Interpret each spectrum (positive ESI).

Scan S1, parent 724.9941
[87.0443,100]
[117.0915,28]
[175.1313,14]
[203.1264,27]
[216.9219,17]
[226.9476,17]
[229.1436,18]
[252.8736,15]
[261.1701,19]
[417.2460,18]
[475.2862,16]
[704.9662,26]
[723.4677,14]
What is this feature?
Fragments with one fitting formula: 117.0915 C6H13O2+, 87.0443 C4H7O2+. No formula scored well. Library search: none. Eluted at 9.3 min.

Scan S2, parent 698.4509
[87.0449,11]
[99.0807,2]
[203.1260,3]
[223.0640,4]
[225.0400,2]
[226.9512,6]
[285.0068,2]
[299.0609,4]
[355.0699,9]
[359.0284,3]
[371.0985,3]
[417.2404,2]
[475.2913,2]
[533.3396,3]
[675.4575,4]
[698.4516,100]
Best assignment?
Reads as siloxane background ion. Eluted at 9.2 min.

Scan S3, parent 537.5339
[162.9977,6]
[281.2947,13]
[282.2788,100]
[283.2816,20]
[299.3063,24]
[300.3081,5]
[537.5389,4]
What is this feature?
Fragments: 299.3063 C18H39N2O+, 282.2788 C18H36NO+. Tentatively N-[2-(hexadecanoylamino)ethyl]hexadecanamide, CCCCCCCCCCCCCCCC(=O)NCCNC(=O)CCCCCCCCCCCCCCC or a related isomer (C34H68N2O2, [M+H]+). Eluted at 11.4 min.
Chance of each structure for C34H68N2O2 [M+H]+: N-[2-(hexadecanoylamino)ethyl]hexadecanamide, CCCCCCCCCCCCCCCC(=O)NCCNC(=O)CCCCCCCCCCCCCCC: 68%; none of these: 32%

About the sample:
Sample origin: Mus musculus
Mass spectrometer: maXis
Preparation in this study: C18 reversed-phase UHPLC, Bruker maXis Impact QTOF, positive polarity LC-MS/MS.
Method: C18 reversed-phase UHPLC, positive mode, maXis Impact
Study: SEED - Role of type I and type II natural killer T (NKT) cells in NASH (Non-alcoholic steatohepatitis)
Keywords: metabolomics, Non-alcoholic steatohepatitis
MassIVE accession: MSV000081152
